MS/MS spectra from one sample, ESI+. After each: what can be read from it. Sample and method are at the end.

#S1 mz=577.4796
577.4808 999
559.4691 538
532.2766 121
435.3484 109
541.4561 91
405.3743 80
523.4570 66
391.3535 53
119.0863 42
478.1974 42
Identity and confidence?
Tentative composition C36H65O5+. This scan alone may not settle the call. (p = 0.81). It comes off at 3.3 min.
Fragment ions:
- 119.0863 C9H11+
- 405.3743 C27H49O2+
- 435.3484 C27H47O4+
- 559.4691 C36H63O4+ loss of H2O
- 577.4808 C36H65O5+ (precursor)

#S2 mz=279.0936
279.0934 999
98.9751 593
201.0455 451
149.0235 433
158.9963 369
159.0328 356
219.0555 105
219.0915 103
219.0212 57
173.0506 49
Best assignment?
The ion is C18H16OP+. Some main peaks are unassigned, so the spectrum may be mixed. It comes off at 3.5 min.

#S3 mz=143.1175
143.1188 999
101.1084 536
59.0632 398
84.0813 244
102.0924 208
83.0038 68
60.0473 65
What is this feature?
Tentative composition C7H15N2O+. This ion alone may not settle the call. It comes off at 3.4 min.

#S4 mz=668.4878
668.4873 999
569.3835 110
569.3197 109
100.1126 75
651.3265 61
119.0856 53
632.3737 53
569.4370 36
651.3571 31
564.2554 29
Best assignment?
Small ions: 119.0856 C9H11+, 100.1126 C6H14N+. It comes off at 3.5 min.

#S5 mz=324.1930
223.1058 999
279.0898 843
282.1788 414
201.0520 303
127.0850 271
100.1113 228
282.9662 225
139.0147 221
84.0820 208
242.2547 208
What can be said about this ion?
Small ions: 100.1113 C6H14N+. It comes off at 3.5 min.

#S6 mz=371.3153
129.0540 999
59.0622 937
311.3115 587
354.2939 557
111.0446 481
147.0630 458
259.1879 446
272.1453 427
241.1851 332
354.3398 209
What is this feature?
Tentative composition C22H43O4+. It comes off at 3.5 min.

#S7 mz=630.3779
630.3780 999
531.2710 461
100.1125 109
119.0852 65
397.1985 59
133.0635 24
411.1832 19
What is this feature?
Small ions: 119.0852 C9H11+, 100.1125 C6H14N+. Ranked ion formulas (unconfirmed): C39H52NO6+ 0.24. It comes off at 3.5 min.

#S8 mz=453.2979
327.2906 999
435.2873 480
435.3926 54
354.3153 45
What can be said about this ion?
C22H46O7P+; most likely C22H45O7P as [M+H]+. No structure assigned. (p = 0.83). It comes off at 3.2 min.
Fragment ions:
- 327.2906 C20H39O3+
- 435.2873 C22H44O6P+ loss of H2O
Ranked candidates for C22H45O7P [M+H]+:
- CCCCCCCCCCCCCCCCC(=O)OCC(O)COP(=O)(OC)OC (in silico) (0.15)
- none of these (0.85)

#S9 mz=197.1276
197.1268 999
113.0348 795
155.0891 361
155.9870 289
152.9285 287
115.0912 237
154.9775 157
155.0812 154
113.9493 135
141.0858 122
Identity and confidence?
Tentative composition C10H17N2O2+. This scan alone may not settle the call. It comes off at 3.5 min.

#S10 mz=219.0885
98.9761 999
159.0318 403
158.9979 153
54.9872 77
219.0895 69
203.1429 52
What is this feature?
Likely metal adduct ion. (p = 0.71). It comes off at 3.5 min.

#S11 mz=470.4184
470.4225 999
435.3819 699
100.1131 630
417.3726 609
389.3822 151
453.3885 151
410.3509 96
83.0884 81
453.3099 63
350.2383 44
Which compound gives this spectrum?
Tentatively the lipid FA 28:2;O2 (C28H52O4, [M+NH4]+). This scan alone may not settle the call. (p = 0.65). It comes off at 3.4 min.
Fragment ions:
- 417.3726 C28H49O2+ loss of 2 H2O + NH3
- 435.3819 C28H51O3+ loss of H2O + NH3
- 470.4225 C28H56NO4+ (precursor)

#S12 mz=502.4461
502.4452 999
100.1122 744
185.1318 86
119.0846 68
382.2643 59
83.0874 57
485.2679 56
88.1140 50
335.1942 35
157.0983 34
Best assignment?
Small ions: 119.0846 C9H11+, 100.1122 C6H14N+. Ranked ion formulas (unconfirmed): C29H60NO5+ 0.37. It comes off at 3.4 min.

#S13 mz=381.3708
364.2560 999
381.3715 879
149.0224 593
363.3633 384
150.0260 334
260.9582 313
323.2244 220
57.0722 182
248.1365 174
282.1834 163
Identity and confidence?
No annotation. It comes off at 3.2 min.

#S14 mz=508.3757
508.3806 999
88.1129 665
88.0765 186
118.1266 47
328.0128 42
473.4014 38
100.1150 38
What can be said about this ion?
Small ions: 88.1129 C5H14N+, 88.0765 C4H10NO+. Ranked ion formulas (unconfirmed): C26H55NO6P+ 0.33; C33H50NO3+ 0.08. It comes off at 3.3 min.

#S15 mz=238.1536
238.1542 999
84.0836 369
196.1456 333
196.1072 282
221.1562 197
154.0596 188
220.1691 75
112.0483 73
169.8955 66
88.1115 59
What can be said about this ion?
Tentative composition C12H20N3O2+. This scan alone may not settle the call. It comes off at 3.4 min.

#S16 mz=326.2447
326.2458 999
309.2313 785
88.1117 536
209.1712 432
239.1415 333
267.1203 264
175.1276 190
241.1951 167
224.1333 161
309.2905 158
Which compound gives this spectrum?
Small ions: 88.1117 C5H14N+. It comes off at 3.5 min.

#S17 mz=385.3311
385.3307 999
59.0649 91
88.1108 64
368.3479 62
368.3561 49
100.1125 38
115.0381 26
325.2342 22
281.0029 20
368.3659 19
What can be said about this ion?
Small ions: 115.0381 C5H7O3+, 100.1125 C6H14N+. It comes off at 3.4 min.

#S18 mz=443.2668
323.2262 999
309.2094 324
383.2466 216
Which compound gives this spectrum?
Neutral losses: C2H4O2 to 383.2466. Ranked ion formulas (unconfirmed): C20H45O6P2+ 0.09. It comes off at 3.1 min.

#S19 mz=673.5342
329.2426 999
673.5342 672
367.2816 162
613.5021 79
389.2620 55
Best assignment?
Ranked ion formulas (unconfirmed): C37H73N2O8+ 0.14. It comes off at 3.2 min.

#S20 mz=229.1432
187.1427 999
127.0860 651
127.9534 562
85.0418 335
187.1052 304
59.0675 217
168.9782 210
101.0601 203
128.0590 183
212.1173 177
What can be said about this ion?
Tentative composition C12H21O4+. The call may need more than this one scan. Some main peaks are unassigned, so the spectrum may be mixed. It comes off at 3.4 min.

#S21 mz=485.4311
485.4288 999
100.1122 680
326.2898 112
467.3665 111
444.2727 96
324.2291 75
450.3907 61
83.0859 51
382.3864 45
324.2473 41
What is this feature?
Tentative composition C28H57N2O4+. This scan alone may not settle the call. (p = 0.81). It comes off at 3.3 min.
Fragment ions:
- 83.0859 C6H11+
- 100.1122 C6H14N+
- 485.4288 C28H57N2O4+ (precursor)

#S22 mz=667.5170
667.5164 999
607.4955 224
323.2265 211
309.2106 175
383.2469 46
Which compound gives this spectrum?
Neutral losses: C2H4O2 to 607.4955. Ranked ion formulas (unconfirmed): C36H75O8S+ 0.16. It comes off at 3.2 min.

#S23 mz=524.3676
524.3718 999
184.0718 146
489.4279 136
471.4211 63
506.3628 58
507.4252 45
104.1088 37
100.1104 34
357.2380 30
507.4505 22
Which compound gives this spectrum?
The ion is C26H55NO7P+. This scan alone may not settle the call. It comes off at 3.5 min.

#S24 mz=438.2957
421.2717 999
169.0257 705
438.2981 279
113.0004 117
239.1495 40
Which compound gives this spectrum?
Ranked ion formulas (unconfirmed): C21H45NO6P+ 0.61. If C21H45NO6P+: fragment formulas: 421.2717 C21H42O6P+, 169.0257 C4H10O5P+, 113.0004 CH6O4P+. It comes off at 3.2 min.

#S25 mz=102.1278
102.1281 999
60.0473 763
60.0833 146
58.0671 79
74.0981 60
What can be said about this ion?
Tentative composition C6H16N+. It comes off at 3.4 min.

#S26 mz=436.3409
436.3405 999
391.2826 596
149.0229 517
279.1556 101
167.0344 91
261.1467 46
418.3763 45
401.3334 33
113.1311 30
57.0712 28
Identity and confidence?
Tentative composition C26H46NO4+. Likely class: Benzene and substituted derivatives. This scan alone may not settle the call. (p = 0.88). It comes off at 3.3 min.
Fragment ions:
- 149.0229 C8H5O3+
- 167.0344 C8H7O4+
- 391.2826 C24H39O4+ loss of C2H7N
- 436.3405 C26H46NO4+ (precursor)
Ranked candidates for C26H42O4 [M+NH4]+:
- Diisononyl phthalate, CC(C)CCCCCCOC(=O)c1ccccc1C(=O)OCCCCCCC(C)C (0.18)
- Dinonyl phthalate, CCCCCCCCCOC(=O)c1ccccc1C(=O)OCCCCCCCCC (0.06)
- Octyl decyl phthalate, CCCCCCCCCCOC(=O)c1ccccc1C(=O)OCCCCCCCC (0.04)
- 2-octadecoxycarbonylbenzoic acid, CCCCCCCCCCCCCCCCCCOC(=O)c1ccccc1C(=O)O (0.03)
- 2-(11-methylheptadecoxycarbonyl)benzoic acid, CCCCCCC(C)CCCCCCCCCCOC(=O)c1ccccc1C(=O)O (0.03)
- none of these (0.66)

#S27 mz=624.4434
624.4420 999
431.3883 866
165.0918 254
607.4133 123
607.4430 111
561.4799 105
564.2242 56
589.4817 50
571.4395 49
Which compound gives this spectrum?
C35H62NO8+; most likely C35H58O8 as [M+NH4]+. No structure assigned. This scan alone may not settle the call. (p = 0.87). It comes off at 3.2 min.
Fragment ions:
- 165.0918 C10H13O2+
- 431.3883 C29H51O2+
- 607.4430 C35H61NO7+•
- 624.4420 C35H62NO8+ (precursor)
Ranked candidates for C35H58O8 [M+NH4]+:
- Cc1c(C)c2c(c(C)c1OC1OC(C(=O)O)C(O)C(O)C1O)CCC(C)(CCCC(C)CCCC(C)CCCC(C)C)O2 (in silico) (0.17)
- none of these (0.83)

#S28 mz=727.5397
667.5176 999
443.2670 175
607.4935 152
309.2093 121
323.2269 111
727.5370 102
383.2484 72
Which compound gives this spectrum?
Neutral losses: C2H4O2 to 667.5176. Ranked ion formulas (unconfirmed): C38H81O8P2+ 0.19. It comes off at 3.2 min.

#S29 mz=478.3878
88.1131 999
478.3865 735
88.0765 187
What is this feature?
The ion is C29H52NO4+. This scan alone may not settle the call. It comes off at 3.4 min.

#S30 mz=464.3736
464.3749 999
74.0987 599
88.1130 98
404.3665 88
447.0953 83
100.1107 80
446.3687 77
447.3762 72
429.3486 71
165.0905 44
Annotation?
Tentative composition C28H50NO4+. This scan alone may not settle the call. It comes off at 3.4 min.

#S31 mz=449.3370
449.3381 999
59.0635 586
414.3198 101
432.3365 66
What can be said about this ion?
Tentative composition C26H45N2O4+. This ion alone may not settle the call. It comes off at 3.3 min.

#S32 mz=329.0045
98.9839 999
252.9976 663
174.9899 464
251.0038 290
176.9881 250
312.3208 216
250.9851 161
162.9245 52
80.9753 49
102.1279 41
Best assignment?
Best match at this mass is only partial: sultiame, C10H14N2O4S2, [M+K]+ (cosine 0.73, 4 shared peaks). It comes off at 3.5 min.

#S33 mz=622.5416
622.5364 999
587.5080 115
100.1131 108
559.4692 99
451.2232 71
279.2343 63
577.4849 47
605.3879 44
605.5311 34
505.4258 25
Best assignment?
Tentative composition C38H72NO5+. It comes off at 3.5 min.

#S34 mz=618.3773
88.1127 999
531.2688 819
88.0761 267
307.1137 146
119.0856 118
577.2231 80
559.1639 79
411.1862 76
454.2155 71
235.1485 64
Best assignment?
Small ions: 119.0856 C9H11+, 88.1127 C5H14N+, 88.0761 C4H10NO+. Ranked ion formulas (unconfirmed): C31H57NO9P+ 0.14. It comes off at 3.5 min.

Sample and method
Sample origin: Homo sapiens
Sample metadata: method: reversed-phase LC-MS, positive mode, QTOF; clinical group: healthy control; treatment: peak exercise; material: plasma
Title: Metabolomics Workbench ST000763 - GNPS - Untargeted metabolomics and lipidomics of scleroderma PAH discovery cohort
